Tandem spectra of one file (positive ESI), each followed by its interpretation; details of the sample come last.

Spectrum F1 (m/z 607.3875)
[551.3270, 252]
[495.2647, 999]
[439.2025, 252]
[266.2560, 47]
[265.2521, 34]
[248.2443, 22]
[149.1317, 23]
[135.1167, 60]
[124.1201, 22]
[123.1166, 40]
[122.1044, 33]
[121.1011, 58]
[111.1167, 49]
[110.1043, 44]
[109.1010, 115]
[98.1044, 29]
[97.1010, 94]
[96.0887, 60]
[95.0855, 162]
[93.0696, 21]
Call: C38H56O4P+; most likely C38H55O4P as [M+H]+. No structure assigned. Estimated probability 0.81. Observed at 3495 s.
Ranked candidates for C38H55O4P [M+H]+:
  CC(C)(C)c1ccc(OP(=O)(Oc2ccc(C(C)(C)C)cc2C(C)(C)C)Oc2ccc(C(C)(C)C)cc2C(C)(C)C)cc1 (in silico), p=15%
  (2-tert-butylphenyl) bis(2,4-ditert-butylphenyl) phosphate, CC(C)(C)c1ccc(OP(=O)(Oc2ccccc2C(C)(C)C)Oc2ccc(C(C)(C)C)cc2C(C)(C)C)c(C(C)(C)C)c1, p=6%
  other, p=79%
Peak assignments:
  551.3270 C34H48O4P+ loss of C4H8
  495.2647 C30H40O4P+
  439.2025 C26H32O4P+
  135.1167 C10H15+
  121.1011 C9H13+
  111.1167 C8H15+
  109.1010 C8H13+
  97.1010 C7H13+
  95.0855 C7H11+

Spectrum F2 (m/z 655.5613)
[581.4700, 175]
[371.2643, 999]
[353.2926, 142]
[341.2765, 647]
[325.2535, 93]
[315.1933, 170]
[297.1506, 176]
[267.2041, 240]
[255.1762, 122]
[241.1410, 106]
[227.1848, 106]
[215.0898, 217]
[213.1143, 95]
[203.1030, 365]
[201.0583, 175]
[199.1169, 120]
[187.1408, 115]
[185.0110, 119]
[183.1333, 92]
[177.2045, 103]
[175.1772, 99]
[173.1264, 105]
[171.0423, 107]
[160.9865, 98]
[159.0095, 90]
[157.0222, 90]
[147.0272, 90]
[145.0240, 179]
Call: Ion formula C43H75O4+; adduct and structure open. This scan alone may not settle the call. Much of the strong signal is not assigned to this ion. Observed at 3470 s.

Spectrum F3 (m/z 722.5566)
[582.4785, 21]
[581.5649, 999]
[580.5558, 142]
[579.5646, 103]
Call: Best ion formula, uncertain: C39H79NO8P+. What was isolated is the M+2 isotope of that ion. Estimated probability 0.54. Observed at 3473 s.

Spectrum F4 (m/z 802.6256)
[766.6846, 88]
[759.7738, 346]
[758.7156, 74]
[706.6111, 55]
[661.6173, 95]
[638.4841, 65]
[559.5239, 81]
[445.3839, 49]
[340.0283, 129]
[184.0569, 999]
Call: Best ion formula, uncertain: C45H89NO8P+. This scan alone may not settle the call. Observed at 3505 s.

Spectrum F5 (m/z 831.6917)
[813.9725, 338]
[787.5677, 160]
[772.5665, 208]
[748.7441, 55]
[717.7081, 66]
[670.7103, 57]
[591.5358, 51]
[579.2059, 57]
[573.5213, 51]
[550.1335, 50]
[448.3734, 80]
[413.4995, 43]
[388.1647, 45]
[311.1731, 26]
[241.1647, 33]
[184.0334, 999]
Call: Best ion formula, uncertain: C47H96N2O7P+. This scan alone may not settle the call. Observed at 3507 s.

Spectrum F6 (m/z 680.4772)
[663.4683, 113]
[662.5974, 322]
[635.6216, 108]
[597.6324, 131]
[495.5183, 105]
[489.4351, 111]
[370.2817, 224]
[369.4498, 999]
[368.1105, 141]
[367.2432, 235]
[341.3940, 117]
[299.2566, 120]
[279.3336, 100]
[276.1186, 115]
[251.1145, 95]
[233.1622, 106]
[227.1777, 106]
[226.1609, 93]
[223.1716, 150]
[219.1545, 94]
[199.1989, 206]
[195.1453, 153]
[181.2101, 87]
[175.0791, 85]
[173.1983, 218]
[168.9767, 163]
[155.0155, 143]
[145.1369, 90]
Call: Best ion formula, uncertain: C42H67NO4P+. This ion alone may not settle the call. Observed at 3490 s.

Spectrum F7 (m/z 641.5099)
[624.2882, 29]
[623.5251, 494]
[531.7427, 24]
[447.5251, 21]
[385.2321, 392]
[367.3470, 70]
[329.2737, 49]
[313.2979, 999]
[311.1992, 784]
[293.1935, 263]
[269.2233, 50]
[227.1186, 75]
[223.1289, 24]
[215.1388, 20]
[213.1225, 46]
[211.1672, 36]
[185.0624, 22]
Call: Ion formula C41H69O5+; adduct and structure open. This scan alone may not settle the call. Much of the strong signal is not assigned to this ion. Observed at 3476 s.

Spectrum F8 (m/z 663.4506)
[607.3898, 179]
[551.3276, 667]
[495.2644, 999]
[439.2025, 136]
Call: Likely Tris(2,4-di-tert-butylphenyl)phosphate, CC(C)(C)c1ccc(OP(=O)(Oc2ccc(C(C)(C)C)cc2C(C)(C)C)Oc2ccc(C(C)(C)C)cc2C(C)(C)C)c(C(C)(C)C)c1 (C42H63O4P, [M+H]+). Estimated probability 0.80. Observed at 3488 s.
Ranked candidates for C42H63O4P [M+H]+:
  Tris(2,4-di-tert-butylphenyl)phosphate, CC(C)(C)c1ccc(OP(=O)(Oc2ccc(C(C)(C)C)cc2C(C)(C)C)Oc2ccc(C(C)(C)C)cc2C(C)(C)C)c(C(C)(C)C)c1, p=80%
  tris(3,5-ditert-butylphenyl) phosphate, CC(C)(C)c1cc(OP(=O)(Oc2cc(C(C)(C)C)cc(C(C)(C)C)c2)Oc2cc(C(C)(C)C)cc(C(C)(C)C)c2)cc(C(C)(C)C)c1, p=4%
  other, p=16%
Peak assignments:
  607.3898 C38H56O4P+ loss of C4H8
  551.3276 C34H48O4P+
  495.2644 C30H40O4P+
  439.2025 C26H32O4P+

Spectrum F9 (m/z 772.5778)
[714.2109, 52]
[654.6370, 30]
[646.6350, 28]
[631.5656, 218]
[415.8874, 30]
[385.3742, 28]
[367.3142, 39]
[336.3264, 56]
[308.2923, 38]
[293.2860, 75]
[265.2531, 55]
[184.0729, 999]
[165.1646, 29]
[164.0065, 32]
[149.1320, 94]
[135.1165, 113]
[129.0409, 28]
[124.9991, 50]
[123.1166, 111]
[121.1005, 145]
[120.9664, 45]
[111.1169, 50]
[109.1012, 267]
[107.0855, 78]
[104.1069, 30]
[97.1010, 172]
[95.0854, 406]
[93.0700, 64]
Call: Best ion formula, uncertain: C43H83NO8P+. Estimated probability 0.83. Observed at 3486 s.
Peak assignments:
  631.5656 C41H75O4+
  336.3264 C22H42NO+
  265.2531 C18H33O+
  184.0729 C5H15NO4P+
  149.1320 C11H17+
  135.1165 C10H15+
  124.9991 C2H6O4P+
  123.1166 C9H15+
  121.1005 C9H13+
  111.1169 C8H15+
  109.1012 C8H13+
  107.0855 C8H11+
  97.1010 C7H13+
  95.0854 C7H11+
  93.0700 C7H9+

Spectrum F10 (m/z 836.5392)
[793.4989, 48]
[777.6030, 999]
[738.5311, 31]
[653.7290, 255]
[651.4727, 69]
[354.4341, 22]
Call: Best ion formula, uncertain: C46H79NO10P+. Much of the strong signal is not assigned to this ion. Observed at 3473 s.

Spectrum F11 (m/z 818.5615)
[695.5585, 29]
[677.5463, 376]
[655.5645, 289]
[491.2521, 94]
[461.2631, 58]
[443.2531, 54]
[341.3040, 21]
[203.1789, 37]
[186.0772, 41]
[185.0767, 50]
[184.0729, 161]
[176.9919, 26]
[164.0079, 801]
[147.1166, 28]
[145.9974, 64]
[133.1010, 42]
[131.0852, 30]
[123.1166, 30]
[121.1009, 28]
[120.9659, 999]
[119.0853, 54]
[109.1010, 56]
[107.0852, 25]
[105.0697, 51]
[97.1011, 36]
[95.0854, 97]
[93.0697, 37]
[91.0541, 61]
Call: Ion formula C45H82NNaO8P+; adduct and structure open. Estimated probability 0.97. Observed at 3473 s.
Peak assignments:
  677.5463 C43H74NaO4+
  491.2521 C25H41NaO6P+
  164.0079 C2H8NNaO4P+
  145.9974 C2H6NNaO3P+
  133.1010 C10H13+
  119.0853 C9H11+
  109.1010 C8H13+
  105.0697 C8H9+
  95.0854 C7H11+
  91.0541 C7H7+

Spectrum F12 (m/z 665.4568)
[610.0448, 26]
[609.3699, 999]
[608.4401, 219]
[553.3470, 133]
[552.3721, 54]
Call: Best ion formula, uncertain: C42H64O4P+. What was isolated is the M+2 isotope of that ion. Observed at 3493 s.

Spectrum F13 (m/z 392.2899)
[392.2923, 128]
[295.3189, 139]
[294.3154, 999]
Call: Precursor loses H3PO4 to 294.3154. Formula candidates: C20H43NO4P+ 0.13. Observed at 3459 s.

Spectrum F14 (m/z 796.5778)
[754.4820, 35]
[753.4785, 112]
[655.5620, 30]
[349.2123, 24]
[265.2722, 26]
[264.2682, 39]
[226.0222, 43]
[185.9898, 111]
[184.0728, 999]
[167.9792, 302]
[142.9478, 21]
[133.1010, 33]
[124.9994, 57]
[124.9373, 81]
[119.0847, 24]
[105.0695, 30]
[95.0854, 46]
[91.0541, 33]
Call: Ion formula C45H83NO8P+; adduct and structure open. Class: Glycerophospholipids. This scan alone may not settle the call. Estimated probability 0.92. Observed at 3463 s.
Peak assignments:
  184.0728 C5H15NO4P+
  124.9994 C2H6O4P+
  95.0854 C7H11+

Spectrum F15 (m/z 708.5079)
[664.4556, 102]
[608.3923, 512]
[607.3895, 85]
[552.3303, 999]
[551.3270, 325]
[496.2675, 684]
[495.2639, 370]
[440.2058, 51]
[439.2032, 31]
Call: Formula candidates: C37H76NO7P2+ 0.11. Observed at 3492 s.

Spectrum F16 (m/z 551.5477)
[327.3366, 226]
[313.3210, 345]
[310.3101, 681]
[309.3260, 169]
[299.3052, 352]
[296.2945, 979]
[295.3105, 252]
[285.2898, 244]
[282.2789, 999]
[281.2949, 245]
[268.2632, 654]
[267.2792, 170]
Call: [M+H]+ of C35H70N2O2; a weak lead is N-[2-(hexadecanoylamino)ethyl]heptadecanamide, CCCCCCCCCCCCCCCCC(=O)NCCNC(=O)CCCCCCCCCCCCCCC or something close to it. Estimated probability 0.57. Observed at 3475 s.
Ranked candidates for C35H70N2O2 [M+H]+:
  N-[2-(hexadecanoylamino)ethyl]heptadecanamide, CCCCCCCCCCCCCCCCC(=O)NCCNC(=O)CCCCCCCCCCCCCCC, p=57%
  N-[3-(hexadecanoylamino)propyl]hexadecanamide, CCCCCCCCCCCCCCCC(=O)NCCCNC(=O)CCCCCCCCCCCCCCC, p=8%
  other, p=35%
Peak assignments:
  327.3366 C20H43N2O+
  313.3210 C19H41N2O+
  310.3101 C20H40NO+
  309.3260 C20H41N2+
  299.3052 C18H39N2O+
  296.2945 C19H38NO+
  295.3105 C19H39N2+
  285.2898 C17H37N2O+
  282.2789 C18H36NO+
  281.2949 C18H37N2+
  268.2632 C17H34NO+
  267.2792 C17H35N2+

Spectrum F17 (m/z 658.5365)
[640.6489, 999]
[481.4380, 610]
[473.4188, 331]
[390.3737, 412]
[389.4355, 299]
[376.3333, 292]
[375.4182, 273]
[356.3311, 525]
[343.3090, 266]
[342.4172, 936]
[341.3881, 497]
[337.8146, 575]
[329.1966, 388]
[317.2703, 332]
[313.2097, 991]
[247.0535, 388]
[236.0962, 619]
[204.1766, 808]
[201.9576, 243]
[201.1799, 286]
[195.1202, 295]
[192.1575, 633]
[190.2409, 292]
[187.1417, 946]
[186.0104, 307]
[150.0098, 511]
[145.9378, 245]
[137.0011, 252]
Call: Ion formula C41H72NO5+; adduct and structure open. This scan alone may not settle the call. Observed at 3463 s.

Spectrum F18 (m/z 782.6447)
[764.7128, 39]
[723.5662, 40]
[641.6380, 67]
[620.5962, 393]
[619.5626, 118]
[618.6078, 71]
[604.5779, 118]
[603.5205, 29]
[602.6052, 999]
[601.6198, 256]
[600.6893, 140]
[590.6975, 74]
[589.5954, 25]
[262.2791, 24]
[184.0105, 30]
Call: Best ion formula, uncertain: C46H88NO8+. This scan alone may not settle the call. Observed at 3490 s.

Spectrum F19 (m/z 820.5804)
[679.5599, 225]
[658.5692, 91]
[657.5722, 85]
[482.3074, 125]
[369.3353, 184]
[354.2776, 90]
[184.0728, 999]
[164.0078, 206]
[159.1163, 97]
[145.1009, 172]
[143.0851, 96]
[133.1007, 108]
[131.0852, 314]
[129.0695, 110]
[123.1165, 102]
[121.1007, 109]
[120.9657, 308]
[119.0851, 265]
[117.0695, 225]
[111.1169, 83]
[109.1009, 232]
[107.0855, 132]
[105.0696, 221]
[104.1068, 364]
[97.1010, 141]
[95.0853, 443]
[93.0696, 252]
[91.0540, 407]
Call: Best ion formula, uncertain: C47H83NO8P+. This scan alone may not settle the call. Estimated probability 0.79. Observed at 3490 s.
Peak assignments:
  369.3353 C23H45O3+
  184.0728 C5H15NO4P+
  159.1163 C12H15+
  145.1009 C11H13+
  143.0851 C11H11+
  133.1007 C10H13+
  131.0852 C10H11+
  129.0695 C10H9+
  123.1165 C9H15+
  121.1007 C9H13+
  119.0851 C9H11+
  117.0695 C9H9+
  111.1169 C8H15+
  109.1009 C8H13+
  107.0855 C8H11+
  105.0696 C8H9+
  104.1068 C5H14NO+
  97.1010 C7H13+
  95.0853 C7H11+
  93.0696 C7H9+
  91.0540 C7H7+

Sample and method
Species: Mus musculus
Mass spectrometer: LTQ Orbitrap Velos
Method: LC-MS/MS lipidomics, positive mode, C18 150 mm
Strain: C57BL/6J
Extract: MPLEx chloroform/methanol, lipid phase
Treatment: mock (PBS)
Material: brain cortex
Time: 1 days
Study: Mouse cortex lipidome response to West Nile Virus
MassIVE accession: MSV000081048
